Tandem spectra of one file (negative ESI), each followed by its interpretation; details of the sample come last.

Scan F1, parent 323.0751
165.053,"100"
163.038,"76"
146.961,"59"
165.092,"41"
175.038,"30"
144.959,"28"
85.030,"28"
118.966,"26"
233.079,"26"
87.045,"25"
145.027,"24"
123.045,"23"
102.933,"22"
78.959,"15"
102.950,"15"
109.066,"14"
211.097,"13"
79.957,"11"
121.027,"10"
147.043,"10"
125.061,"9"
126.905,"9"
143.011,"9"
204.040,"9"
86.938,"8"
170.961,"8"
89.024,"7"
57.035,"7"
Mass differences fit C6H8O6 to 147.043. Fragments with one fitting formula: 125.061 C7H9O2-, 123.045 C7H7O2-, 109.066 C7H9O-, 89.024 C3H5O3-, 87.045 C4H7O2-, 85.030 C4H5O2-, 57.035 C3H5O-. Energy setting: 50.

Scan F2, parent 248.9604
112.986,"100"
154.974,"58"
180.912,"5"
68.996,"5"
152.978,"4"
Reads as inorganic or metal-containing ion. (p = 0.80). Energy setting: 20.

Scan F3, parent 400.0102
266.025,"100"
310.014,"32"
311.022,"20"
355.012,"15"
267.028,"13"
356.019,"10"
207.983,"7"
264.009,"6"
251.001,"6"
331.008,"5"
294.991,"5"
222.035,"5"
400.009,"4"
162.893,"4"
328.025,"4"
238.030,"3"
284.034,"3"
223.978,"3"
Candidate ion formulas, none certain: C13H12N3O8P2-, score 0.10. Mass differences fit CO2 to 356.019. Energy setting: 25.

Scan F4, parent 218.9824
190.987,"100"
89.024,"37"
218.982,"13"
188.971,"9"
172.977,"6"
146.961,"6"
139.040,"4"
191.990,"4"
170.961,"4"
Reads as inorganic or metal-containing ion. (p = 0.80). Energy setting: 20.

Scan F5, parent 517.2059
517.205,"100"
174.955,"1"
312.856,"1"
The ion is C25H34NaO10-. Another ion of the same compound would help confirm this. Energy setting: 20.

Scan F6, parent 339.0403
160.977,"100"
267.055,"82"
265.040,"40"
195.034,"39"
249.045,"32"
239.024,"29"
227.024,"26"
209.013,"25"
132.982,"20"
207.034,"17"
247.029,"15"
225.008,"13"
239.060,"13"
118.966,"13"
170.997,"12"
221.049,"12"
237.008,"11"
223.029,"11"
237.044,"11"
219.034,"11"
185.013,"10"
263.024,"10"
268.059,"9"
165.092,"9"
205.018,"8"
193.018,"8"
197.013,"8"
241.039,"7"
Candidate ion formulas, none certain: C12H11N4O6S-, score 0.56. Top candidate: [M-H]- of C12H12N4O6S. Assuming C12H11N4O6S-: main product ions: 267.055 C10H11N4O3S-, 265.040 C10H9N4O3S-, 263.024 C10H7N4O3S-, 249.045 C10H9N4O2S-, 247.029 C10H7N4O2S-, 241.039 C8H9N4O3S-, 239.060 C9H11N4O2S-, 239.024 C8H7N4O3S-, 237.044 C9H9N4O2S-, 237.008 C8H5N4O3S-, 227.024 C7H7N4O3S-, 225.008 C7H5N4O3S-, 223.029 C8H7N4O2S-, 221.049 C9H9N4OS-, 209.013 C7H5N4O2S-, 205.018 C8H5N4OS-, 185.013 C5H5N4O2S-. Mass differences fit C2H2O3 to 265.040. Energy setting: 50.

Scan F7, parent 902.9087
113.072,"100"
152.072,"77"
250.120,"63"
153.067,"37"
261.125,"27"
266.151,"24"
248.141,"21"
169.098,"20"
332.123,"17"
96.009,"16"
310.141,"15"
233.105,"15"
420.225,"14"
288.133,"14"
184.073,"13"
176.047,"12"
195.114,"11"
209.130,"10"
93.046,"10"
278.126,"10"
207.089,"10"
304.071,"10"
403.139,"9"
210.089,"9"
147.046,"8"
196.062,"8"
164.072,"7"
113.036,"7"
Fragments with one fitting formula: 169.098 C8H13N2O2-, 153.067 C7H9N2O2-, 152.072 C8H10NO2-, 113.072 C5H9N2O-, 113.036 C4H5N2O2-, 96.009 C4H2NO2-, 93.046 C5H5N2-. Energy setting: 50.

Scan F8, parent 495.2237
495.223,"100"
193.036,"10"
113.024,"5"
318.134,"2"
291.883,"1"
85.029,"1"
Ion C25H35O10-, likely [M-H]- of C25H36O10; structure open. (p = 0.75). Energy setting: 25.
Assigned peaks: 85.029: C4H5O2-; 113.024: C5H5O3-; 193.036: C6H9O7-; 495.223: precursor

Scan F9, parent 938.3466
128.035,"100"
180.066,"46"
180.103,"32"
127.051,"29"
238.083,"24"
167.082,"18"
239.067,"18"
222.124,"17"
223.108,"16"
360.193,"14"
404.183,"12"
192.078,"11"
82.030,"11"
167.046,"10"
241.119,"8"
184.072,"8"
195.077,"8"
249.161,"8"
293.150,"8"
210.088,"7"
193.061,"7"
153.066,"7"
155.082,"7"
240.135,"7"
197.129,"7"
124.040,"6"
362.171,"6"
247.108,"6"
Fragments with one fitting formula: 167.082 C8H11N2O2-, 153.066 C7H9N2O2-, 128.035 C5H6NO3-, 127.051 C5H7N2O2-, 82.030 C4H4NO-. Energy setting: 50.

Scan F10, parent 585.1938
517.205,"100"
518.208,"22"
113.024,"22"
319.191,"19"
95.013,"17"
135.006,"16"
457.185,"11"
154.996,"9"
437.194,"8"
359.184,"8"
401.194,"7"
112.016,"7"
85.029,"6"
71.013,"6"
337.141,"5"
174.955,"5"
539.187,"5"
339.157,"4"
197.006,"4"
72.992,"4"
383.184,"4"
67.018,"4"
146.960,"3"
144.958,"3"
Candidate ion formulas, none certain: C26H37N2O9S2-, score 0.11. Fragments with one fitting formula: 113.024 C5H5O3-, 95.013 C5H3O2-, 85.029 C4H5O2-, 71.013 C3H3O2-. Energy setting: 50.

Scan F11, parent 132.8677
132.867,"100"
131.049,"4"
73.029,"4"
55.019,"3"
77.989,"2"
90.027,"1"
No annotation. Energy setting: 10.

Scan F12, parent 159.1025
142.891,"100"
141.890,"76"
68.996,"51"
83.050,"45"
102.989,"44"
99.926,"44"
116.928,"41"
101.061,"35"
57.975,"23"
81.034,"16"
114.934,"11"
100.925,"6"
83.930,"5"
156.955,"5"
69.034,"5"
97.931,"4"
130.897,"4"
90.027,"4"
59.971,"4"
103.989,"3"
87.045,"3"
Ion C8H15O3-, likely [M-H]- of C8H16O3; structure open. Some main peaks are unassigned, so the spectrum may be mixed. Energy setting: 50.

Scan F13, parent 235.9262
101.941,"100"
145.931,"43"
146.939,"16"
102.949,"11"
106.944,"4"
Reads as inorganic or metal-containing ion. (p = 0.80). Energy setting: 25.

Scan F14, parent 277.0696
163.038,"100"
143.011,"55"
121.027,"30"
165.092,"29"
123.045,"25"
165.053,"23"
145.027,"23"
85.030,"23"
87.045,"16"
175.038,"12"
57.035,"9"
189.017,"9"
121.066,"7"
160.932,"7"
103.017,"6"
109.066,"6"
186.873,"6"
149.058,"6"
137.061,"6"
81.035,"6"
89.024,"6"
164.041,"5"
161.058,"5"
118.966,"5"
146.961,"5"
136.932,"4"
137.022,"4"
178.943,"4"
Mass differences fit C5H8O4 to 145.027. Fragments with one fitting formula: 123.045 C7H7O2-, 121.066 C8H9O-, 109.066 C7H9O-, 89.024 C3H5O3-, 87.045 C4H7O2-, 85.030 C4H5O2-, 81.035 C5H5O-, 57.035 C3H5O-. Energy setting: 50.

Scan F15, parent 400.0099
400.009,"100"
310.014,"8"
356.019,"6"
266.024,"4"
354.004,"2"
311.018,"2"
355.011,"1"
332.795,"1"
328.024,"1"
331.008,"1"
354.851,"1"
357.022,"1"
Mass differences fit CO2 to 356.019, CH2O2 to 354.004. Energy setting: 10.

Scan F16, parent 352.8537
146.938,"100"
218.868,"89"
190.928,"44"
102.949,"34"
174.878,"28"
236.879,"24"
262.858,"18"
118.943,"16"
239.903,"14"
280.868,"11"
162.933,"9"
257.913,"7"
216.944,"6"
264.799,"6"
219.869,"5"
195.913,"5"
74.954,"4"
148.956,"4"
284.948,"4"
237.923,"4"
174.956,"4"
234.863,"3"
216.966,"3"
Reads as inorganic or metal-containing ion. (p = 0.80). Energy setting: 20.

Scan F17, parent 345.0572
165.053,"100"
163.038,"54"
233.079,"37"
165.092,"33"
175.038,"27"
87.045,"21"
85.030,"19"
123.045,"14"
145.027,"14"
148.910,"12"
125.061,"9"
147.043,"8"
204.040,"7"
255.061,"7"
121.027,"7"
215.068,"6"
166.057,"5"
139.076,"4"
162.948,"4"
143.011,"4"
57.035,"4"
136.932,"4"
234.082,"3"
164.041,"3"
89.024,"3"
Fragments with one fitting formula: 125.061 C7H9O2-, 123.045 C7H7O2-, 87.045 C4H7O2-, 85.030 C4H5O2-. Energy setting: 50.

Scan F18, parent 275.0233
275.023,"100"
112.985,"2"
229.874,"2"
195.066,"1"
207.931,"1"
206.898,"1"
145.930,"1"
Reads as inorganic or metal-containing ion. (p = 0.80). Energy setting: 10.

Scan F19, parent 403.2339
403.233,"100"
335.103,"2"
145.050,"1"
Best ion formula, uncertain: C20H35O8-. Energy setting: 10.

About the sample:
Species named by the depositors: Homo sapiens
Study: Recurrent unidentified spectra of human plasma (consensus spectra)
